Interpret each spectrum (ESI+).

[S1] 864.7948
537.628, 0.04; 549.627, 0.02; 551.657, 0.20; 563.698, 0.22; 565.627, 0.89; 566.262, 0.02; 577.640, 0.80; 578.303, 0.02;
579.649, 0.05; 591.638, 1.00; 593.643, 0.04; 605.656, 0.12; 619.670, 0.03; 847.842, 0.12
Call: Tentative composition C54H106NO6+. A better scan would help confirm this. RT = 4292 s

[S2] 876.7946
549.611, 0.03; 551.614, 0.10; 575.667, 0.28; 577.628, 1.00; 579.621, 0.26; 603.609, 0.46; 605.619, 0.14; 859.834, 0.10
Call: Tentative composition C55H106NO6+. RT = 4295 s.
Fragment ions: 577.628 C40H81O+; 605.619 C41H81O2+

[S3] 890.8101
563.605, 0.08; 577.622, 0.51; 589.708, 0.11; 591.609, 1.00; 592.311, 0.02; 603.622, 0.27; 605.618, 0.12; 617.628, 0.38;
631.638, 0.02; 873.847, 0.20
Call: The ion is C56H108NO6+. A better scan would help confirm this. RT = 4295 s

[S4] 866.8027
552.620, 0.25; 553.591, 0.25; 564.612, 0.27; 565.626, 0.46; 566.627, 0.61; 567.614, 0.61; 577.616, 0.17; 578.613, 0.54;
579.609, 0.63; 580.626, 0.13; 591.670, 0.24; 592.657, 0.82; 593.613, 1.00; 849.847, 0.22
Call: Tentative composition C54H106NO6+. The selected precursor is its M+2 isotope peak. RT = 4296 s

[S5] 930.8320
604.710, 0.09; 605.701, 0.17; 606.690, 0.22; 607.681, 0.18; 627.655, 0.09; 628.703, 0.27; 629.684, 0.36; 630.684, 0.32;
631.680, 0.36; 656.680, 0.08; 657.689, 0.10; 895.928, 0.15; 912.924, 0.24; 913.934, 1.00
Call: Tentative composition C59H110NO6+. The selected precursor is its M+2 isotope peak. RT = 4296 s

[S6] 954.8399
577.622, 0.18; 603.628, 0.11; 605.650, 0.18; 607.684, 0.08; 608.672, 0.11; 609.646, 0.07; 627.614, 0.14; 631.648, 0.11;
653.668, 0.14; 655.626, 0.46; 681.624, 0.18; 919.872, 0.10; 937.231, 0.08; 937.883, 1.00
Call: Tentative composition C61H112NO6+. RT = 4299 s

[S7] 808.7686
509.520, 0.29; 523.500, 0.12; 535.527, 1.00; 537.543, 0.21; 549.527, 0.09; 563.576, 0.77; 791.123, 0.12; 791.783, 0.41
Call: Tentative composition C51H102NO5+. A better scan would help confirm this. RT = 4303 s

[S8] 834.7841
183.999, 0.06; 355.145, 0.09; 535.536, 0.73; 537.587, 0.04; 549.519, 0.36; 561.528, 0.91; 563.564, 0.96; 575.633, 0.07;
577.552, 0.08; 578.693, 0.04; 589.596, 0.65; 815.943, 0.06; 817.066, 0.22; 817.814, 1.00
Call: Tentative composition C53H104NO5+. A better scan would help confirm this. RT = 4305 s

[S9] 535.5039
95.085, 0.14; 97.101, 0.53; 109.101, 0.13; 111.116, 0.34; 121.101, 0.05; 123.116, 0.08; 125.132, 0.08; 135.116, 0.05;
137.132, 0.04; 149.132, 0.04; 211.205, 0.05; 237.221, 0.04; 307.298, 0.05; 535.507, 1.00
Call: Tentative composition C35H67O3+. RT = 4306 s.
Fragment ions: 95.085 C7H11+; 97.101 C7H13+; 109.101 C8H13+; 111.116 C8H15+; 121.101 C9H13+; 123.116 C9H15+; 125.132 C9H17+; 135.116 C10H15+; 137.132 C10H17+; 149.132 C11H17+; 211.205 C14H27O+; 237.221 C16H29O+; 307.298 C21H39O+; 535.507 precursor

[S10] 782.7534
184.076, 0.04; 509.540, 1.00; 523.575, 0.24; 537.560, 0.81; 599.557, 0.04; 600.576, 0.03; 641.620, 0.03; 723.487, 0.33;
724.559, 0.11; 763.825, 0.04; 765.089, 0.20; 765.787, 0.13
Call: Tentative composition C49H100NO5+. RT = 4307 s

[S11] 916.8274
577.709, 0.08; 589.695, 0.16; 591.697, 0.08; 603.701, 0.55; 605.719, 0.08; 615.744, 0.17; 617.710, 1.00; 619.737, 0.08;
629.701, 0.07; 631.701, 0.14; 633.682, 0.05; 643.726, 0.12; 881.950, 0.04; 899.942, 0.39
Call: Tentative composition C58H110NO6+. RT = 4308 s

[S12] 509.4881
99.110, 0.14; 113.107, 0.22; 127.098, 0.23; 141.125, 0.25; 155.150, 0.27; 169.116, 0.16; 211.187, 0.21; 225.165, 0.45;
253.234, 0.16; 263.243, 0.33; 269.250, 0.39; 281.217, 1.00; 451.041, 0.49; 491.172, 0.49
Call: Tentative composition C33H65O3+. A better scan would help confirm this. Much of the strong signal is not assigned to this ion. RT = 4308 s

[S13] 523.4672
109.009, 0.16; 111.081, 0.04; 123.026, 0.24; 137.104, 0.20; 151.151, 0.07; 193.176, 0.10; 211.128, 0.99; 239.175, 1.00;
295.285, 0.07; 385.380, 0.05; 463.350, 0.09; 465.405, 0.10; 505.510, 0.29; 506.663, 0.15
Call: The ion is C33H63O4+. A better scan would help confirm this. RT = 4312 s

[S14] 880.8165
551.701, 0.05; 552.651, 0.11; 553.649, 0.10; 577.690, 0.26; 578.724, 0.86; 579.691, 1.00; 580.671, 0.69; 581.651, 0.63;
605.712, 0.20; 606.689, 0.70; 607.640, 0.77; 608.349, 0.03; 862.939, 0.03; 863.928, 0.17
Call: Tentative composition C55H108NO6+. The selected precursor is its M+2 isotope peak. RT = 4314 s

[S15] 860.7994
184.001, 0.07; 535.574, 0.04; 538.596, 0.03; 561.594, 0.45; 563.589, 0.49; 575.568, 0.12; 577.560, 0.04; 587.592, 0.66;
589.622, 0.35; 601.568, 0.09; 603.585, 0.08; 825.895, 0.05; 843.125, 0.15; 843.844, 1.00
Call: Tentative composition C55H106NO5+. A better scan would help confirm this. RT = 4314 s

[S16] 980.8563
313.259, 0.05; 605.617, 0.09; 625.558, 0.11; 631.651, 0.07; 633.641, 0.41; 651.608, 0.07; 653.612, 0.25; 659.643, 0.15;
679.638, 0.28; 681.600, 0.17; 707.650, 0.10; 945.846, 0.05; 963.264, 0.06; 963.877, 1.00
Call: Tentative composition C63H114NO6+. RT = 4315 s

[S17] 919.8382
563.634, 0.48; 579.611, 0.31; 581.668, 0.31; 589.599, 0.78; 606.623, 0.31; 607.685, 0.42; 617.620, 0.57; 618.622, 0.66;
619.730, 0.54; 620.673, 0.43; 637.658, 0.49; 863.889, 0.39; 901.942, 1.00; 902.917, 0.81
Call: Tentative composition C57H111N2O6+. Another ion of the same compound would help confirm this. RT = 4316 s

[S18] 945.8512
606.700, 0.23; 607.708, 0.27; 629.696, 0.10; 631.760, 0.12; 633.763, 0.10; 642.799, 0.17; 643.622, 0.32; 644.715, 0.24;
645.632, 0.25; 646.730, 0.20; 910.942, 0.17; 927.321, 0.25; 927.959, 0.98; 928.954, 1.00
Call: Tentative composition C59H113N2O6+. Another ion of the same compound would help confirm this. RT = 4317 s

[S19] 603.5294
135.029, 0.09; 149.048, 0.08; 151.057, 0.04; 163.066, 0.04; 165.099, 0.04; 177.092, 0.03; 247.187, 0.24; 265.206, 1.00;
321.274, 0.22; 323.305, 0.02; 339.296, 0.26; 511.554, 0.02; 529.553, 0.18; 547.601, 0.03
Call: The ion is C39H71O4+. A better scan would help confirm this. Much of the strong signal is not assigned to this ion. RT = 4322 s

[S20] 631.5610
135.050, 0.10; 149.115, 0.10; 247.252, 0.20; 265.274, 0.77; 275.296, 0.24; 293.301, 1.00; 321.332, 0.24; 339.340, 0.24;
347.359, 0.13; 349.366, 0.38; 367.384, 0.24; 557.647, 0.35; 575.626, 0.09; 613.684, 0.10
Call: Tentative composition C41H75O4+. A better scan would help confirm this. RT = 4325 s

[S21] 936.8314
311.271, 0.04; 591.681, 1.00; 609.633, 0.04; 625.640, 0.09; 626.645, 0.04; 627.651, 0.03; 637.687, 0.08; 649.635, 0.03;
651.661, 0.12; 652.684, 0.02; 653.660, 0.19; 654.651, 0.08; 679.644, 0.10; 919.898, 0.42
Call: Tentative composition C61H110NO5+. A better scan would help confirm this. RT = 4327 s

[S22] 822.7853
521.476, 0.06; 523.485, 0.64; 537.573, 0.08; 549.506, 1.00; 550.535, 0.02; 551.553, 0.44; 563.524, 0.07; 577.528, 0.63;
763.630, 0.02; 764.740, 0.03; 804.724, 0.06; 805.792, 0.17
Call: Tentative composition C52H104NO5+. A better scan would help confirm this. Much of the strong signal is not assigned to this ion. RT = 4328 s

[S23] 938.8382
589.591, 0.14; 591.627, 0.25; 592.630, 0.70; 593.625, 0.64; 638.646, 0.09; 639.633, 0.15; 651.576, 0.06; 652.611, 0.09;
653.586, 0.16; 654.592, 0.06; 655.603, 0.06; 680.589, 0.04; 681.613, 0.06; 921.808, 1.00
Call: Tentative composition C61H110NO5+. The selected precursor is its M+2 isotope peak. RT = 4332 s

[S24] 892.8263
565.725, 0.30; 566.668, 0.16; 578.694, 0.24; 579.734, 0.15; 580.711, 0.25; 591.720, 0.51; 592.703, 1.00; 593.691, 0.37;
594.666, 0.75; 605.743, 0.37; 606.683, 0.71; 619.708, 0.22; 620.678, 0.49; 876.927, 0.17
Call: Tentative composition C56H110NO6+. A better scan would help confirm this. RT = 4332 s

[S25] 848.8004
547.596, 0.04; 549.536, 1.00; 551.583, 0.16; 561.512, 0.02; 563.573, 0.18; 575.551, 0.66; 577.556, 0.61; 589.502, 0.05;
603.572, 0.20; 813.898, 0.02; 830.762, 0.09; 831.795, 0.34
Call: Tentative composition C54H106NO5+. A better scan would help confirm this. RT = 4333 s

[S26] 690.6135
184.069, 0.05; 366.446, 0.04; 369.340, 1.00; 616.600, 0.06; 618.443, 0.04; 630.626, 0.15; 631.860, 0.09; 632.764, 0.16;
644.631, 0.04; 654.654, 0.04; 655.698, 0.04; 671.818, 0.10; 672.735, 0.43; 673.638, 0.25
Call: Tentative composition C47H80NO2+. A better scan would help confirm this. RT = 4340 s

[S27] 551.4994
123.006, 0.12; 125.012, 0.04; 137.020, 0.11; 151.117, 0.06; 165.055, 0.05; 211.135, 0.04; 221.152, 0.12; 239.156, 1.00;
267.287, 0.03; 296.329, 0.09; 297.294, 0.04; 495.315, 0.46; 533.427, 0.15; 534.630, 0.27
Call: The ion is C35H67O4+. A better scan would help confirm this. RT = 4340 s

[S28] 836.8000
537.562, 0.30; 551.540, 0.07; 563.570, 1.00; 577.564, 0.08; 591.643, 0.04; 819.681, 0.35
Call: Tentative composition C53H106NO5+. Much of the strong signal is not assigned to this ion. RT = 4342 s

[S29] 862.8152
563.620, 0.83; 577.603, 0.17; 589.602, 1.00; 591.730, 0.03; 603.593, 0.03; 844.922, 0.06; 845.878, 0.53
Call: Tentative composition C55H108NO5+. A better scan would help confirm this. RT = 4342 s

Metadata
Sample origin: Homo sapiens
Mass spectrometer: LTQ Orbitrap Velos
Study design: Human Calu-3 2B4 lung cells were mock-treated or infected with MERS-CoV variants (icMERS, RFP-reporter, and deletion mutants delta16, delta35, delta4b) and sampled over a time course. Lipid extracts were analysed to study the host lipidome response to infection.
Sample metadata: method: lipidomics, positive mode; material: Calu-3 2B4 cells; treatment: MERS-CoV expressing RFP infection; time: 0 hours
Project: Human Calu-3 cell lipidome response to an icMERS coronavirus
